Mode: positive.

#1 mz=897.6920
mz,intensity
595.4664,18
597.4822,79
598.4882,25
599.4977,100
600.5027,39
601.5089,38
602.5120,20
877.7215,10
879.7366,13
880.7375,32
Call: Ion formula C57H94NaO6+; adduct and structure open. This ion alone may not settle the call. Eluted at 9.9 min.

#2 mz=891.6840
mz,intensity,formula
262.2510,5,
575.5027,28,C37H67O4+
576.5065,30,
577.5193,7,C37H69O4+
578.5182,6,
589.5201,7,C38H69O4+
602.5184,5,
603.5344,50,C39H71O4+
604.5351,100,C41H73K+•
874.7508,8,
Call: Best ion formula, uncertain: C55H96KO6+. Eluted at 10.1 min.

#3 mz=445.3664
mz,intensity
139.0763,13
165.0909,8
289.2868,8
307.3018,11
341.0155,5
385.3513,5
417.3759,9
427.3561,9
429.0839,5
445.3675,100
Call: Ion formula C29H49O3+; adduct and structure open. A better scan would help confirm this. Eluted at 10.1 min.

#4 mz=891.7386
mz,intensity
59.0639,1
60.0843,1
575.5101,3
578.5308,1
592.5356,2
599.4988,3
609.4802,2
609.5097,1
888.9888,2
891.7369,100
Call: Best ion formula, uncertain: C56H100NaO6+. Eluted at 10.4 min.

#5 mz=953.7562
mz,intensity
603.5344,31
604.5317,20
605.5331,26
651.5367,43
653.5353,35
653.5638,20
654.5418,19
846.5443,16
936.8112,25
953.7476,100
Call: Best ion formula, uncertain: C63H101O6+. Eluted at 10.4 min.

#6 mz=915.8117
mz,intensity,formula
59.0638,3,
592.5320,3,C37H70NO4+
617.5583,4,
618.5521,5,
627.5245,3,C40H69NO4+•
632.6371,5,C42H82NO2+
633.6387,11,
634.6415,3,
897.8837,13,
915.8113,100,C57H107N2O6+ precursor
Call: Best ion formula, uncertain: C57H107N2O6+. This ion alone may not settle the call. Eluted at 10.5 min.

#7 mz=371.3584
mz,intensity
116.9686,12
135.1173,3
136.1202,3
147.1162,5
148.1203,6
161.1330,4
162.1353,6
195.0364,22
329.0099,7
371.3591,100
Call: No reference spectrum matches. Formula: undetermined. Fragments with one fitting formula: 161.1330 C12H17+, 147.1162 C11H15+, 135.1173 C10H15+. Eluted at 10.5 min.

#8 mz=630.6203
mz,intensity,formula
250.2525,5,C17H32N+
252.2751,1,
262.2527,35,C18H32N+
264.2676,9,C18H34N+
280.2667,5,
280.2845,1,
282.2793,3,C18H36NO+
600.5983,2,
612.6133,6,
630.6182,100,C42H80NO2+ precursor
Call: Tentatively the lipid Cer 42:2;O2 (C42H81NO3, [M+H-H2O]+). Eluted at 10.5 min.

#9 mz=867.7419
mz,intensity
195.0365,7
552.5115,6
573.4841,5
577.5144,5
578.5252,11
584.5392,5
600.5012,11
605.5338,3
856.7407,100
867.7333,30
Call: Ion formula C54H100NaO6+; adduct and structure open. This ion alone may not settle the call. Some main peaks are unassigned, so the spectrum may be mixed. Eluted at 10.5 min.

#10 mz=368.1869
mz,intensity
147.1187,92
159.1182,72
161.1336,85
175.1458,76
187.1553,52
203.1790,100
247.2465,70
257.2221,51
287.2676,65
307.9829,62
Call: Best ion formula, uncertain: C22H26NO4+. A better scan would help confirm this. Eluted at 10.6 min.

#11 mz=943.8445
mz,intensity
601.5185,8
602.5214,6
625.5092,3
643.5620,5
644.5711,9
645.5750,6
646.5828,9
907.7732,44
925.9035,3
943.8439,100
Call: Ion formula C59H111N2O6+; adduct and structure open. This ion alone may not settle the call. Eluted at 10.7 min.

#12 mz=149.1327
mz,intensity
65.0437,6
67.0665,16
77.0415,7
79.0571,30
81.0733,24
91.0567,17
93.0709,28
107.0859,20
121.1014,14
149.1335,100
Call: Ion formula C11H17+; adduct and structure open. Eluted at 10.7 min.

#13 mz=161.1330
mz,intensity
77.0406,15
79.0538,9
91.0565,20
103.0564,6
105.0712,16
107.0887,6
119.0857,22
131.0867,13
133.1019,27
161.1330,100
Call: Best ion formula, uncertain: C12H17+. A better scan would help confirm this. Eluted at 10.7 min.

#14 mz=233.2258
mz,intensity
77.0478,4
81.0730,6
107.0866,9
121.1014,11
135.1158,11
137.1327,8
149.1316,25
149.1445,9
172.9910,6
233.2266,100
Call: Best ion formula, uncertain: C17H29+. Eluted at 10.7 min.

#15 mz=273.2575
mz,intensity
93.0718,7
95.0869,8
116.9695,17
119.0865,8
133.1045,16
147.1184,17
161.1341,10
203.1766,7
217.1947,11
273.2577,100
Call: Best ion formula, uncertain: C20H33+. Eluted at 10.7 min.

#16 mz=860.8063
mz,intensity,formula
551.5051,55,C35H67O4+
561.5261,63,C37H69O3+
563.5403,100,C37H71O3+
575.5091,23,
579.5362,92,C37H71O4+
587.5379,79,C39H71O3+
589.5612,14,
601.5157,24,
603.5317,16,C39H71O4+
843.7759,29,C55H103O5+ (NH3 lost)
Call: Best ion formula, uncertain: C55H106NO5+. Eluted at 10.8 min.

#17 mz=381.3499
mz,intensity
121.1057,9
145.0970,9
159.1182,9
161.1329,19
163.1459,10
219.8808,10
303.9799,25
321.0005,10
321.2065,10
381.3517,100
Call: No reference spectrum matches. Formula: undetermined. Fragments with one fitting formula: 161.1329 C12H17+, 145.0970 C6H13N2O2+. Eluted at 10.8 min.

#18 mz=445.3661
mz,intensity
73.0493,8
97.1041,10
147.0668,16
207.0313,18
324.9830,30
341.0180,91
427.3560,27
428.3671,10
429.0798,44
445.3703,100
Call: Ion formula C29H49O3+; adduct and structure open. A better scan would help confirm this. Some main peaks are unassigned, so the spectrum may be mixed. Eluted at 10.8 min.

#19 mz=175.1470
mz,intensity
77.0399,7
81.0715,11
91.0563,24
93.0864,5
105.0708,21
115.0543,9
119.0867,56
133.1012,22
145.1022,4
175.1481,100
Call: Ion formula C13H19+; adduct and structure open. A better scan would help confirm this. Eluted at 10.9 min.

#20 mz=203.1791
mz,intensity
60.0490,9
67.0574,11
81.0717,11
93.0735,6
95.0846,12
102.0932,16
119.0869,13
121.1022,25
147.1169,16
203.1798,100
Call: Ion formula C15H23+; adduct and structure open. Eluted at 10.9 min.

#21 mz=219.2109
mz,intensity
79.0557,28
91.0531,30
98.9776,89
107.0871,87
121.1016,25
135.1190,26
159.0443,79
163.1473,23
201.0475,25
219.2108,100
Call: Best ion formula, uncertain: C16H27+. A better scan would help confirm this. Some main peaks are unassigned, so the spectrum may be mixed. Eluted at 10.9 min.

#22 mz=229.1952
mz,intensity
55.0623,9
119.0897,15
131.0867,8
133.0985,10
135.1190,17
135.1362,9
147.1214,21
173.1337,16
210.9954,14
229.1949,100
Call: Best ion formula, uncertain: C17H25+. A better scan would help confirm this. Eluted at 10.9 min.

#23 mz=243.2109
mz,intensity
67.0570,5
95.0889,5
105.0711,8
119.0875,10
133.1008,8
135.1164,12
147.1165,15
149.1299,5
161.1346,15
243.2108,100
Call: Best ion formula, uncertain: C18H27+. A better scan would help confirm this. Eluted at 10.9 min.

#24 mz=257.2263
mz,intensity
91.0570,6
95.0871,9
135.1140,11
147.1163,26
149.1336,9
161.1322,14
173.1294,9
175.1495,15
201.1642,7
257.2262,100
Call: Ion formula C19H29+; adduct and structure open. A better scan would help confirm this. Eluted at 10.9 min.

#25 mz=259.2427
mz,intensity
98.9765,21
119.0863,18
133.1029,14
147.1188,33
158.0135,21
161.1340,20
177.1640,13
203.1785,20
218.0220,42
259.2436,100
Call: Best ion formula, uncertain: C19H31+. A better scan would help confirm this. Eluted at 10.9 min.

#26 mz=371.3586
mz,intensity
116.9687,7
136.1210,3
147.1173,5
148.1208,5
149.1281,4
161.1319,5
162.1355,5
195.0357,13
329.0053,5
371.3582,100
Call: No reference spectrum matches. Formula: undetermined. Fragments with one fitting formula: 161.1319 C12H17+, 149.1281 C6H17N2O2+, 147.1173 C11H15+. Eluted at 10.9 min.

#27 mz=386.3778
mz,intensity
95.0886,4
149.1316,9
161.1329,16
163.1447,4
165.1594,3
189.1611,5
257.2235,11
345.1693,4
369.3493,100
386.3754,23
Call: Best ion formula, uncertain: C27H48N+. This ion alone may not settle the call. Eluted at 11.0 min.

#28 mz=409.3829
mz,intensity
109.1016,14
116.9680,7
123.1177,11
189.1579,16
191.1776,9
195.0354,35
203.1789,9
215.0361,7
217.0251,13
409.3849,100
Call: Ion formula C30H49+; adduct and structure open. A better scan would help confirm this. Eluted at 11.0 min.

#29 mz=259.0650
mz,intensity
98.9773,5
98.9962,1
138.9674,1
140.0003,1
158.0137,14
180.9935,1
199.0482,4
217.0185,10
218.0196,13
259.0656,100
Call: Reads as iron adduct ion (FeC13H17NO+). Eluted at 11.2 min.

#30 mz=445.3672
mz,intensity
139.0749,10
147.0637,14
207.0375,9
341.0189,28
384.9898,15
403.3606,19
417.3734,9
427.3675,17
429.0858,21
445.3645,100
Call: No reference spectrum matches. Formula: undetermined. Precursor loses CO to 417.3734. Eluted at 11.3 min.

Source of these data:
Organism: Homo sapiens
Method: QTOF positive mode
Material: plasma
Dataset: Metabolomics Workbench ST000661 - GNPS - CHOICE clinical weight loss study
